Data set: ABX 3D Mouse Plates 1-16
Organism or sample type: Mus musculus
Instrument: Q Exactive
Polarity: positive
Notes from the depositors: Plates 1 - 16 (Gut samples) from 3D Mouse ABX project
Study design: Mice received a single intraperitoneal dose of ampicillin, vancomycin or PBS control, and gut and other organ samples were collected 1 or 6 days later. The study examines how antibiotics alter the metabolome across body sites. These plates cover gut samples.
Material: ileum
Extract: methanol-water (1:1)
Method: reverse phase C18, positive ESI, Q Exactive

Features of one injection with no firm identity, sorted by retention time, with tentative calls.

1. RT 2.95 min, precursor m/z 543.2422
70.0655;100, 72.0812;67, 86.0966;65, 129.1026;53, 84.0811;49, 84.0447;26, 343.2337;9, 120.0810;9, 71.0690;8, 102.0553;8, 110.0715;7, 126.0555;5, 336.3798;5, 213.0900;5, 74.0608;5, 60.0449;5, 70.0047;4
Best ion formula, uncertain: C27H35N4O8+. A better scan would help confirm this. (p = 0.72)

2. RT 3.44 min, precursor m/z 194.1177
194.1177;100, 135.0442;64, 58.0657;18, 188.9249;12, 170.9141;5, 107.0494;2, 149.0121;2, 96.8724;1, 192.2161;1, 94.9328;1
Precursor loses C3H9N to 135.0442. [M]+ of C11H16NO2; a weak lead is (4-carboxyphenyl)methyl-trimethylazanium, C[N+](C)(C)Cc1ccc(C(=O)O)cc1 or something close to it. (p = 0.51).
Structure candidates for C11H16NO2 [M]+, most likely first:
  (4-carboxyphenyl)methyl-trimethylazanium, C[N+](C)(C)Cc1ccc(C(=O)O)cc1: 43%
  (3-carboxyphenyl)methyl-trimethylazanium, C[N+](C)(C)Cc1cccc(C(=O)O)c1: 3%
  other: 54%

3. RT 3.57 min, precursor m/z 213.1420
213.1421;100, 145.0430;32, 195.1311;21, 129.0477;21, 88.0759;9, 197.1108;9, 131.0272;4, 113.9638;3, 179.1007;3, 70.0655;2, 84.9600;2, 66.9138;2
Precursor loses H2O to 195.1311. Small ions: 70.0655 C4H8N+.
